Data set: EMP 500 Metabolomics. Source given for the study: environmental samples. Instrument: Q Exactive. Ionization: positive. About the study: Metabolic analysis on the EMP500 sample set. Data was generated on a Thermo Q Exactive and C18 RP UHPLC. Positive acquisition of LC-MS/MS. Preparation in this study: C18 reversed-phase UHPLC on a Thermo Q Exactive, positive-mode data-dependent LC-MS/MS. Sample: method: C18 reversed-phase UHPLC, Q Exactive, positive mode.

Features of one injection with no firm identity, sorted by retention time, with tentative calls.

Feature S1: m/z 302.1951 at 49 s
{62.0605   74 "C2H8NO+" / 68.9976   22 / 70.0290   25 / 72.0812   90 "C4H10N+" / 81.0701   36 / 84.0810   25 / 86.0966   198 "C5H12N+" / 88.0395   221 "C3H6NO2+" / 101.0232   32 / 102.0914   1000 "C5H12NO+" / 119.0345   20 / 123.1169   284 "C9H15+" / 133.0607   28 / 139.0025   77 / 140.0343   90 "C6H6NO3+" / 143.0342   64 "C6H7O4+" / 165.0189   73 / 166.0137   33 / 182.0452   93 / 184.0233   146 / 185.1649   116 / 197.0444   59 / 208.0244   32 / 213.1593   29 / 223.0670   67 / 226.0348   378 / 235.0352   59 / 240.0522   22 / 253.0452   34 / 254.0296   71 / 302.1954   562 "C15H28NO5+ precursor"}
What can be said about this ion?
Tentative composition C15H28NO5+. (p = 0.59).
Candidates for C15H27NO5 [M+H]+, with the chance of each: CC1(C)CC(OC(=O)CCC(=O)O)CC(C)(C)N1CCO 21%; not listed 79%

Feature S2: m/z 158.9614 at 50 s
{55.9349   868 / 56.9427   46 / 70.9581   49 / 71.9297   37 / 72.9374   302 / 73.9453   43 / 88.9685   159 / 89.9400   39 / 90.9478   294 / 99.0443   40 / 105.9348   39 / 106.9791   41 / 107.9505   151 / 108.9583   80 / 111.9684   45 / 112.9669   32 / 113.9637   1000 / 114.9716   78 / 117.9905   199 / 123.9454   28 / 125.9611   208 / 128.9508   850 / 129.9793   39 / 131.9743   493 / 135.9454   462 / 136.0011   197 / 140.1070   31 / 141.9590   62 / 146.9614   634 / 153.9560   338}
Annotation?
Reads as inorganic or metal-containing ion. (p = 0.80)

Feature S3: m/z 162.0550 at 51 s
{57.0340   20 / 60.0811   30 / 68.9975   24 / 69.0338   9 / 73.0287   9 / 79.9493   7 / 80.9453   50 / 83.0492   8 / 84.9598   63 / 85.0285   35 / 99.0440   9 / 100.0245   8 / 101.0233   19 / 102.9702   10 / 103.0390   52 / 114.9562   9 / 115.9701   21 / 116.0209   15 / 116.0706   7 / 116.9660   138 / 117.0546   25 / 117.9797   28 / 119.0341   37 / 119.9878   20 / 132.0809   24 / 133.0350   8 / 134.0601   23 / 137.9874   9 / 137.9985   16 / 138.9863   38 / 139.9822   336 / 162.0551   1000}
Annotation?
Tentative composition C9H8NO2+.

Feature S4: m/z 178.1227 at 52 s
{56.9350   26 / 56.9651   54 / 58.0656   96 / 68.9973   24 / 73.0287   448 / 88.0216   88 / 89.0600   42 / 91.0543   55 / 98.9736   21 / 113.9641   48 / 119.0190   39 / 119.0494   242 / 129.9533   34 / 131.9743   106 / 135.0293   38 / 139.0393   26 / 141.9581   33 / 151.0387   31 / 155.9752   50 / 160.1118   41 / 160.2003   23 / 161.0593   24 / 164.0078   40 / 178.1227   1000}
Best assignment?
Tentative composition C11H16NO+.

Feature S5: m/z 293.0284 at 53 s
{121.0287   41 "C7H5O2+" / 139.0389   24 / 155.0341   20 / 183.0287   28 / 185.0299   73 / 193.0129   166 "C9H5O5+" / 205.0134   1000 / 206.0191   96 / 208.0463   70 / 211.0239   42 "C9H7O6+ loss of C4H2O2" / 225.0394   131 / 242.0659   76 / 247.0121   25 / 249.0400   98 "C12H9O6+ loss of CO2" / 251.0176   21 / 275.0538   22 / 293.0291   65 "C13H9O8+ precursor"}
Annotation?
Tentative composition C13H9O8+. (p = 0.70)

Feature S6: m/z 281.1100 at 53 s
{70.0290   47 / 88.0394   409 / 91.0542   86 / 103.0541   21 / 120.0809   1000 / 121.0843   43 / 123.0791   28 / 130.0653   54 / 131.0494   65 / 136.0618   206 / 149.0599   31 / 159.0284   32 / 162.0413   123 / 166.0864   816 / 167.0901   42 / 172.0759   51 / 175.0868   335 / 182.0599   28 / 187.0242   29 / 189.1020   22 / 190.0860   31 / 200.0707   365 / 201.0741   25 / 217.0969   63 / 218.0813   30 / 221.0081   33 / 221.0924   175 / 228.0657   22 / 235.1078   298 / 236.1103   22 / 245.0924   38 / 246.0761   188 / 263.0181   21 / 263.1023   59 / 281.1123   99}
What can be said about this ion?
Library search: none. No confident formula. Low-mass fragments fit 130.0653 C9H8N+, 120.0809 C8H10N+, 91.0542 C7H7+, 88.0394 C3H6NO2+.

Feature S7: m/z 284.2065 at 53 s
{73.0287   132 "C3H5O2+" / 87.0443   29 / 89.0598   1000 "C4H9O2+" / 90.0629   44 / 127.0393   45 "C6H7O3+" / 133.0860   526 "C6H13O3+" / 138.0188   59 / 138.9569   30 / 139.0393   355 / 154.9255   27 / 164.0345   66 / 165.0296   38 / 177.1122   52 / 178.0497   228 / 179.0343   149 / 180.0303   38 / 201.0243   65 / 205.0132   65 / 207.0417   75 / 215.0399   43 / 223.0245   40 / 224.0411   58 / 225.0034   41 / 235.0355   341 / 239.1493   643 "C10H23O6+ loss of C2H7N" / 246.2952   35 / 253.0447   155 / 257.8999   33}
Annotation?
Ion C12H30NO6+, likely [M+NH4]+ of C12H26O6; structure open. Class: Organooxygen compounds. A better scan would help confirm this. (p = 0.86).
Candidates for C12H26O6 [M+NH4]+, with the chance of each: 3,6,9,12,15-Pentaoxaheptadecan-1-ol, CCOCCOCCOCCOCCOCCO 49%; not listed 51%

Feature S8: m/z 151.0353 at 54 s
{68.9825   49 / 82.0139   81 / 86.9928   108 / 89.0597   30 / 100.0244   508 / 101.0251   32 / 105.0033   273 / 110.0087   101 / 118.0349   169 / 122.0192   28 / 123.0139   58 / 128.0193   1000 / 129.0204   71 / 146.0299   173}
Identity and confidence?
Probably not a sample metabolite as such: magnesium adduct ion, MgC5H7N2O2+. (p = 0.79)

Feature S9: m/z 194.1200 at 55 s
{58.0656   168 "C3H8N+" / 89.0597   81 / 100.0243   18 / 107.0492   18 / 109.9588   33 / 130.0171   23 / 133.0862   14 / 135.0441   503 "C8H7O2+ loss of C3H9N" / 136.0468   22 / 141.9709   14 / 148.1118   65 "C10H14N+ loss of CH2O2" / 170.9733   30 / 177.0186   54 / 194.1176   1000 "C11H16NO2+ precursor"}
Identity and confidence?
Ion C11H16NO2+, likely [M+H]+ of C11H15NO2; structure open. (p = 0.82).
Candidates for C11H15NO2 [M+H]+, with the chance of each: Butyl 4-aminobenzoate, CCCCOC(=O)c1ccc(N)cc1 20%; pentyl pyridine-4-carboxylate, CCCCCOC(=O)c1ccncc1 4%; not listed 76%

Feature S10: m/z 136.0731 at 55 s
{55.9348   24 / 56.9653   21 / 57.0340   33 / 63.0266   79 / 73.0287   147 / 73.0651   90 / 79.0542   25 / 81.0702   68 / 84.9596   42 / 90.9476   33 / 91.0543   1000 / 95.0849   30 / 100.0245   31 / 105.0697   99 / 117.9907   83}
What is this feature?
Ion formula C6H11NNaO+; adduct and structure open. Another ion of the same compound would help confirm this.

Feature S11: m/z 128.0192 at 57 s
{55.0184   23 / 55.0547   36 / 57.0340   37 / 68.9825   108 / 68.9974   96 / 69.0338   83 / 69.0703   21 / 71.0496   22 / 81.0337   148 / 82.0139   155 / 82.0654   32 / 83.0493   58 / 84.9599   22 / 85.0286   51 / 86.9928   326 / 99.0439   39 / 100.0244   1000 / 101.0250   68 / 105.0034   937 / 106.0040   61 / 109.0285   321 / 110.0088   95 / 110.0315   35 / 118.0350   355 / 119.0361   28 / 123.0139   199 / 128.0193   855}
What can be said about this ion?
Probably not a sample metabolite as such: magnesium adduct ion, MgC3H6NO3+. (p = 0.73)

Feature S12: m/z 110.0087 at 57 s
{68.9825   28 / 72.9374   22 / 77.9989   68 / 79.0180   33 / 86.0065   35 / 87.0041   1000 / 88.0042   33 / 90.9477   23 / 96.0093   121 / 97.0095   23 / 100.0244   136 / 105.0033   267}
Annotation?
Probably not a sample metabolite as such: magnesium adduct ion, MgC3H4NO2+. (p = 0.94)

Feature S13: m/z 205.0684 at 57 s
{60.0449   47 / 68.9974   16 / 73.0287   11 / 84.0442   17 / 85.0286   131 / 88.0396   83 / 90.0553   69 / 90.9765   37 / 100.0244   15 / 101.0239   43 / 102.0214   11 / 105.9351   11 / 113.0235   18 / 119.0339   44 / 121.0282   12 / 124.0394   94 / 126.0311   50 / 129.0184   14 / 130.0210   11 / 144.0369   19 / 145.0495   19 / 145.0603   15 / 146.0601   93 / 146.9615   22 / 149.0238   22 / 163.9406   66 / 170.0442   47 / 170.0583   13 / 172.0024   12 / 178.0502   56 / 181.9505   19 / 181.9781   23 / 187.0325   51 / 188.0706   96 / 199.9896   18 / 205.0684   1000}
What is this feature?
Tentative composition C6H14NaO6+. A better scan would help confirm this.

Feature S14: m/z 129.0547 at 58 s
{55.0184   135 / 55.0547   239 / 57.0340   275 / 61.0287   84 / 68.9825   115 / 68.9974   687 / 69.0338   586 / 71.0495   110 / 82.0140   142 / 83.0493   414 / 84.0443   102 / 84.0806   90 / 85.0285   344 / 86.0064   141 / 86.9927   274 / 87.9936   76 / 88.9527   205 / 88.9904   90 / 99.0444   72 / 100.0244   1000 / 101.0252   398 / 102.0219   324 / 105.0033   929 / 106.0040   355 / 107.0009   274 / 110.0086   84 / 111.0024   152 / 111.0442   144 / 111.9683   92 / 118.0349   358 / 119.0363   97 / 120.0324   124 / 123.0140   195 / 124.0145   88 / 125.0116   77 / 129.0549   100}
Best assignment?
Tentative composition C6H9O3+. Possibly formed in the source. Much of the strong signal is not assigned to this ion.

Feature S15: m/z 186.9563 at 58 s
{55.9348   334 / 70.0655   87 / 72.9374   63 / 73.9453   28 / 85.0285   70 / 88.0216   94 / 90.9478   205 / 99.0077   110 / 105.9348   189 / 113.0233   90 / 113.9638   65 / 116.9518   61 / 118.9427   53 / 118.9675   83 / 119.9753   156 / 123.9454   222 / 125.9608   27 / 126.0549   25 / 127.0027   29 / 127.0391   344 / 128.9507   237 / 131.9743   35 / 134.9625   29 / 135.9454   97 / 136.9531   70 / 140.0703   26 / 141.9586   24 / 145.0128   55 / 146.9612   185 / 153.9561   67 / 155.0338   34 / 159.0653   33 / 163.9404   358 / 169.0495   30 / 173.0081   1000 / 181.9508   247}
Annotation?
Reads as inorganic or metal-containing ion. (p = 0.80)

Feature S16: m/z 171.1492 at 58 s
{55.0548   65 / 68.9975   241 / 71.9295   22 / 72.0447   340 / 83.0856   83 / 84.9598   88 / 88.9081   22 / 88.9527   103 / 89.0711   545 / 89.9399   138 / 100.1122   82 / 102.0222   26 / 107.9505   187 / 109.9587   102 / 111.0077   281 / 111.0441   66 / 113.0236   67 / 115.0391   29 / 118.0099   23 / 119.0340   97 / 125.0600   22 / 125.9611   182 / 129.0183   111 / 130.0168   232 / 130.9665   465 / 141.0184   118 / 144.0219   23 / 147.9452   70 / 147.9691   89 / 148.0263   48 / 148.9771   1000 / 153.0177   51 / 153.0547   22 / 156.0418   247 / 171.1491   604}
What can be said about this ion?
Tentative composition C9H19N2O+. Much of the strong signal is not assigned to this ion.
